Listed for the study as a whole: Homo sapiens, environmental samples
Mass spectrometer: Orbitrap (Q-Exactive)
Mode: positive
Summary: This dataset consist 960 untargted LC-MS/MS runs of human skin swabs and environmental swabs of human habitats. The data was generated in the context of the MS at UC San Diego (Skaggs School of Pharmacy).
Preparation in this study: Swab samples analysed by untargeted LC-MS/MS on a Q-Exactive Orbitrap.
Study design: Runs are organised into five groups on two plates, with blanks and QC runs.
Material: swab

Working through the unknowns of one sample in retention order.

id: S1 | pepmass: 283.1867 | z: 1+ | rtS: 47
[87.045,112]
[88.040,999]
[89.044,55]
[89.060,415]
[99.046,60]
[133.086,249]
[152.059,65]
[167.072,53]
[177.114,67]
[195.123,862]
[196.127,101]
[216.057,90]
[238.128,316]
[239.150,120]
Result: Precursor loses C2H7N to 238.128. By mass alone: 89.060 C4H9O2+, 87.045 C4H7O2+. Ranked ion formulas (unconfirmed): C11H27N2O6+ (58% of fragment height). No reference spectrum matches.

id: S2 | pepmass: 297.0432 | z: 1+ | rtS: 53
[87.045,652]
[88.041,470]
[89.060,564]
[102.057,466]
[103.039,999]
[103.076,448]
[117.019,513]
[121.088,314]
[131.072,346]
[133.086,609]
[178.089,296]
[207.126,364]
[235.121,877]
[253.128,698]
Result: By mass alone: 117.019 C4H5O4+, 103.039 C4H7O3+, 89.060 C4H9O2+, 87.045 C4H7O2+. No formula scored well. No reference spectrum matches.

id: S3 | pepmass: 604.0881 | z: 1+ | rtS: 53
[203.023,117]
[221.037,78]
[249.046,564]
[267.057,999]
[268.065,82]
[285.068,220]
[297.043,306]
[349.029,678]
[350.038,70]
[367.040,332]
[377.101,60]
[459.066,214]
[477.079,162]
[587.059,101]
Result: Ranked ion formulas (unconfirmed): C28H23NNaO11S+ (96% of fragment height). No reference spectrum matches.

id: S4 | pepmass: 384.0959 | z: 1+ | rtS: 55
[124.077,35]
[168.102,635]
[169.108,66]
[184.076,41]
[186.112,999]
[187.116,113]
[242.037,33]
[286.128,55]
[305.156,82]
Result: Ranked ion formulas (unconfirmed): C13H22NO10S+ (61% of fragment height). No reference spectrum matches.

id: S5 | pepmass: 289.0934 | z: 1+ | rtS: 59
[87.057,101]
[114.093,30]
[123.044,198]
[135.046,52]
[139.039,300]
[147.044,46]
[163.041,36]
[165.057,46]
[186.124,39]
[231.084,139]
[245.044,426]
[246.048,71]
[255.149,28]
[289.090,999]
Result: By mass alone: 123.044 C7H7O2+. Ranked ion formulas (unconfirmed): C13H13N4O4+ (44% of fragment height). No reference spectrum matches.

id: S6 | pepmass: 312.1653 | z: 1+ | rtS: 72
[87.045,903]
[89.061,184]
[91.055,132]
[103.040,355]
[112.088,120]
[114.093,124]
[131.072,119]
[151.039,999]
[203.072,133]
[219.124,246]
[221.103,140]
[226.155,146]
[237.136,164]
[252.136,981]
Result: Precursor loses C3H9NO2 to 221.103. By mass alone: 87.045 C4H7O2+. No formula scored well. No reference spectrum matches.

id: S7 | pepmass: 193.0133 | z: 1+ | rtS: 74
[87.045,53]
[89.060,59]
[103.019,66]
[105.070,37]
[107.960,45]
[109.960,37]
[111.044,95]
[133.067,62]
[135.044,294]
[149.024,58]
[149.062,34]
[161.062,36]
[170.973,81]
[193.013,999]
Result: Precursor loses CO2 to 149.024. No formula scored well. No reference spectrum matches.

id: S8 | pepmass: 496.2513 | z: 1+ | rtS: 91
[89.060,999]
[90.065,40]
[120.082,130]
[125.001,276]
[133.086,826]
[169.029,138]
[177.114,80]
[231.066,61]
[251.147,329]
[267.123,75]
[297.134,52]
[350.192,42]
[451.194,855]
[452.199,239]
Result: Precursor loses C2H7N to 451.194. Tentative composition C20H43KNO10+. This ion alone may not settle the call. Estimated probability 0.63.

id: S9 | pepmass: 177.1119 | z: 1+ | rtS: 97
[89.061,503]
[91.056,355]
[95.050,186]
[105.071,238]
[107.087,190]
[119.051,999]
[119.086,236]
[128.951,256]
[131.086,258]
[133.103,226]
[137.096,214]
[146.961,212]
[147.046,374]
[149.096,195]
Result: Assigned ions: 105.071 C8H9+, 95.050 C6H7O+. Tentative composition C8H17O4+. Much of the strong signal is not assigned to this ion.

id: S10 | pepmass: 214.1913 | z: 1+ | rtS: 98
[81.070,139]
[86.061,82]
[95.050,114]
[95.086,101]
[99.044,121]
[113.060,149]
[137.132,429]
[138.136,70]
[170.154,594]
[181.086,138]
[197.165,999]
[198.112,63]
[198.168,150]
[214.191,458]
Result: Precursor loses NH3 to 197.165. Assigned ions: 197.165 C11H21N2O+, 170.154 C10H20NO+, 137.132 C10H17+, 95.086 C7H11+, 95.050 C6H7O+, 81.070 C6H9+. Ion C11H24N3O+, likely [M+H]+ of C11H23N3O; structure open. Estimated probability 0.88.
Chance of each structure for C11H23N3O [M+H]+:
23% (5-amino-1,3,3-trimethylcyclohexyl)methylurea, CC1(C)CC(N)CC(C)(CNC(N)=O)C1
4% [3-(aminomethyl)-3,5,5-trimethylcyclohexyl]urea, CC1(C)CC(NC(N)=O)CC(C)(CN)C1
73% other

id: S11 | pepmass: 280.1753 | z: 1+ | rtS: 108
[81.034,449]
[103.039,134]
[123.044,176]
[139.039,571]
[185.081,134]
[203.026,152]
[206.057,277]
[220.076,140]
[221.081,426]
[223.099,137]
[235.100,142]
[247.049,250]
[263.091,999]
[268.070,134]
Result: By mass alone: 103.039 C4H7O3+, 81.034 C5H5O+. No formula scored well. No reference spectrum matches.

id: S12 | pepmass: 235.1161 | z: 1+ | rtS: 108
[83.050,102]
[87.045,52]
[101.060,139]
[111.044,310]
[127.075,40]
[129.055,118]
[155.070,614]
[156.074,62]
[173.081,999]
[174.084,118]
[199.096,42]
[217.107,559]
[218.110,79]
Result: Precursor loses H2O to 217.107. Main product ions: 217.107 C10H17O5+, 173.081 C8H13O4+, 155.070 C8H11O3+. [M+H]+ of C10H18O6; best candidate, uncertain: 6-[2-(2-hydroxyethoxy)ethoxy]-6-oxohexanoic acid, O=C(O)CCCCC(=O)OCCOCCO. Likely class: Hydroxy acids and derivatives. Estimated probability 0.52.
Chance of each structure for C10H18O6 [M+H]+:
52% 6-[2-(2-hydroxyethoxy)ethoxy]-6-oxohexanoic acid, O=C(O)CCCCC(=O)OCCOCCO
18% bis(2-hydroxyethyl) hexanedioate, O=C(CCCCC(=O)OCCO)OCCO
30% other

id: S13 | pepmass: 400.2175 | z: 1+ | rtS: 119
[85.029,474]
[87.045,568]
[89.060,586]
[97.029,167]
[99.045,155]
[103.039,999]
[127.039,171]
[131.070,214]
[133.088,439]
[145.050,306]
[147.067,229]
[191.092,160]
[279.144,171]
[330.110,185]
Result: By mass alone: 131.070 C6H11O3+, 103.039 C4H7O3+, 89.060 C4H9O2+, 87.045 C4H7O2+, 85.029 C4H5O2+. Ranked ion formulas (unconfirmed): C16H34NO10+ (73% of fragment height). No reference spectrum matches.

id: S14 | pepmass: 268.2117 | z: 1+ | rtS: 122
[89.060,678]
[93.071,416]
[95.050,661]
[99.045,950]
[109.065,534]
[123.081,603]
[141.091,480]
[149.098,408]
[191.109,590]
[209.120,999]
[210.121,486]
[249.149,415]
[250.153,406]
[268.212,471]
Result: No formula scored well. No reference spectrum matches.

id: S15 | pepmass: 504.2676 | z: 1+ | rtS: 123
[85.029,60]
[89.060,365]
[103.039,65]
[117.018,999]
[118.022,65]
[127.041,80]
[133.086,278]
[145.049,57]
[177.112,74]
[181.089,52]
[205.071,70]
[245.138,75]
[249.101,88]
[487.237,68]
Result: By mass alone: 103.039 C4H7O3+, 89.060 C4H9O2+, 85.029 C4H5O2+. No formula scored well. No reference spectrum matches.

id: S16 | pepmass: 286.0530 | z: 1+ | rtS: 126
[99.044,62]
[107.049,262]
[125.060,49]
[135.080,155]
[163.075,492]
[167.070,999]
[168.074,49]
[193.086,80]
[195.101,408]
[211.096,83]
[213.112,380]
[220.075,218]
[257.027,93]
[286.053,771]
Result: By mass alone: 107.049 C7H7O+, 99.044 C5H7O2+. No formula scored well. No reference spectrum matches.

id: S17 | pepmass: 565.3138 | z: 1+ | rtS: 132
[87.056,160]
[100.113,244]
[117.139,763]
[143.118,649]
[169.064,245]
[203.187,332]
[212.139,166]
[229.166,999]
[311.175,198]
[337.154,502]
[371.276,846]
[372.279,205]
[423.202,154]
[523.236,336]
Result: By mass alone: 143.118 C7H15N2O+, 117.139 C6H17N2+, 100.113 C6H14N+, 87.056 C3H7N2O+. No formula scored well. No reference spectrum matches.

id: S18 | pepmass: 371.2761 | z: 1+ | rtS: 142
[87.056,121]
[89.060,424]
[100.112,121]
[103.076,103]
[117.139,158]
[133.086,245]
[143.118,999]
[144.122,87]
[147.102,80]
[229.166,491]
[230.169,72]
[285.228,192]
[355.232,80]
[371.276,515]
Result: By mass alone: 143.118 C7H15N2O+, 117.139 C6H17N2+, 100.112 C6H14N+, 89.060 C4H9O2+, 87.056 C3H7N2O+. No formula scored well. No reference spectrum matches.

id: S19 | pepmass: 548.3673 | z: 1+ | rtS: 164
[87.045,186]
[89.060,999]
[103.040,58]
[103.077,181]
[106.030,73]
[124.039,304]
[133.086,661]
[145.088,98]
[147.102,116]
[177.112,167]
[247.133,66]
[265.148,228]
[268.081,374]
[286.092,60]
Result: By mass alone: 124.039 C6H6NO2+, 103.040 C4H7O3+, 89.060 C4H9O2+, 87.045 C4H7O2+. No formula scored well. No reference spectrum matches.

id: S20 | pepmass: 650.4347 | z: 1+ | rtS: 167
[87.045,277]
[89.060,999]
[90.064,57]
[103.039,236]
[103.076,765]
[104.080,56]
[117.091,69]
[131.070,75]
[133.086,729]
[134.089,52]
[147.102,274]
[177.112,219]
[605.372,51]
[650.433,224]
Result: Assigned ions: 177.112 C8H17O4+, 147.102 C7H15O3+, 103.076 C5H11O2+, 103.039 C4H7O3+, 89.060 C4H9O2+, 87.045 C4H7O2+. Ion C29H64NO14+, likely [M+NH4]+ of C29H60O14; structure open. Likely class: Organooxygen compounds. Estimated probability 0.85.
Chance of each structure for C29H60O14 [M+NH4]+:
30% CCOCCOCCOCCOCCOCCOCCOCCOCCOCCOCCOCCOCCOCCOC
70% other

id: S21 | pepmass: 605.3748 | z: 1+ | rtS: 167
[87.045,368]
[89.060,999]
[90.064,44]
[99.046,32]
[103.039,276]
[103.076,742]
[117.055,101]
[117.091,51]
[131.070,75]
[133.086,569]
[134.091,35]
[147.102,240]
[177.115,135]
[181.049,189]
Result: Peaks explained: 103.076 C5H11O2+, 103.039 C4H7O3+, 89.060 C4H9O2+, 87.045 C4H7O2+. [M+H]+ of C27H56O14; best candidate, uncertain: COCCOCCOCCOCCOCCOCCOCCOCCOCCOCCOCCOCCOCCO. Likely class: Organooxygen compounds. Estimated probability 0.59.
Chance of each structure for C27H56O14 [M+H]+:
59% COCCOCCOCCOCCOCCOCCOCCOCCOCCOCCOCCOCCOCCO
41% other

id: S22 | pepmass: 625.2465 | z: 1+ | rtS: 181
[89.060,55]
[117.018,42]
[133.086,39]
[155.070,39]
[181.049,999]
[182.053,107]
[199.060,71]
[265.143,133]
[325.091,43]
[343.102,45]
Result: Fragment formulas: 265.143 C15H21O4+, 199.060 C9H11O5+, 181.049 C9H9O4+. Tentatively COc1cc(C(=O)OCC2OC(OC3CC4(C)COC(C)(C3)C4(O)C=CC(C)=CC(=O)O)C(O)C(O)C2O)cc(OC)c1O or a related isomer (C30H40O14, [M+H]+). Estimated probability 0.63.
Chance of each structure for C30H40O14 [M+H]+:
63% COc1cc(C(=O)OCC2OC(OC3CC4(C)COC(C)(C3)C4(O)C=CC(C)=CC(=O)O)C(O)C(O)C2O)cc(OC)c1O
37% other

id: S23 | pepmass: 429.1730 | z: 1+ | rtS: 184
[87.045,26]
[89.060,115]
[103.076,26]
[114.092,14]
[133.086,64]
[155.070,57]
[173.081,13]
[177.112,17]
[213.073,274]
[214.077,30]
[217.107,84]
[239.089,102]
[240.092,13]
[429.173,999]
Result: Fragments: 239.089 C10H16NaO5+, 217.107 C10H17O5+, 213.073 C8H14NaO5+, 89.060 C4H9O2+. Ion C18H30NaO10+, likely [M+Na]+ of C18H30O10; structure open. Estimated probability 0.80.

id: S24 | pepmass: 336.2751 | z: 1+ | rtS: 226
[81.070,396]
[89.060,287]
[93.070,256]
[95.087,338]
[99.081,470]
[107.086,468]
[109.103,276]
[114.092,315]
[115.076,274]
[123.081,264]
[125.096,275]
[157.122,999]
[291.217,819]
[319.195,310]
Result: Precursor loses C2H7N to 291.217. By mass alone: 114.092 C6H12NO+, 107.086 C8H11+, 99.081 C6H11O+, 89.060 C4H9O2+, 81.070 C6H9+. Ranked ion formulas (unconfirmed): C17H38NO5+ (73% of fragment height). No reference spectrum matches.

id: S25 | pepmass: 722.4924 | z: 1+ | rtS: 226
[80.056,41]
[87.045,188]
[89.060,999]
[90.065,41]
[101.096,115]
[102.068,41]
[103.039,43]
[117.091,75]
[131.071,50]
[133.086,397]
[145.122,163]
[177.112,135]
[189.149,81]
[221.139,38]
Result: By mass alone: 117.091 C6H13O2+, 101.096 C6H13O+, 89.060 C4H9O2+, 87.045 C4H7O2+. No formula scored well. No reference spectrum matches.

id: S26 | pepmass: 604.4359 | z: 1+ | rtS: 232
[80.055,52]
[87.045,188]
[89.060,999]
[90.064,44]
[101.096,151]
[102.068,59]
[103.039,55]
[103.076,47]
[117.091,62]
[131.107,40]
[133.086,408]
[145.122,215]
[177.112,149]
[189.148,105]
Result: By mass alone: 117.091 C6H13O2+, 103.039 C4H7O3+, 101.096 C6H13O+, 89.060 C4H9O2+, 87.045 C4H7O2+. Ranked ion formulas (unconfirmed): C32H63NO7P+ (87% of fragment height). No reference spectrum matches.

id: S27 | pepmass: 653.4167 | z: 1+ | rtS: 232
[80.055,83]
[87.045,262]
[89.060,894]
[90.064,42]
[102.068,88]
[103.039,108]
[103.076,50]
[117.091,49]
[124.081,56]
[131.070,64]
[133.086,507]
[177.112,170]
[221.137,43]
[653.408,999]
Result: By mass alone: 117.091 C6H13O2+, 103.076 C5H11O2+, 103.039 C4H7O3+, 89.060 C4H9O2+, 87.045 C4H7O2+. No formula scored well. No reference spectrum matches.

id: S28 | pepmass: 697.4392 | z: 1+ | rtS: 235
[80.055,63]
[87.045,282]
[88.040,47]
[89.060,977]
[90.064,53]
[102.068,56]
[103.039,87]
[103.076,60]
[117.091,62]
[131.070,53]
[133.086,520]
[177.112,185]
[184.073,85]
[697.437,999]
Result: By mass alone: 117.091 C6H13O2+, 103.076 C5H11O2+, 103.039 C4H7O3+, 89.060 C4H9O2+, 87.045 C4H7O2+. No formula scored well. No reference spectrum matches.

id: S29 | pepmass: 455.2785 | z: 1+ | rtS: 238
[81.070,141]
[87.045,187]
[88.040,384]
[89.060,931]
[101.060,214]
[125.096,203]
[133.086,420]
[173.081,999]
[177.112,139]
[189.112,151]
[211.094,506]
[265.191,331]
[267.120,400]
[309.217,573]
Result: Tentative composition C28H39O5+. This spectrum alone may not be enough to confirm it. Estimated probability 0.60.
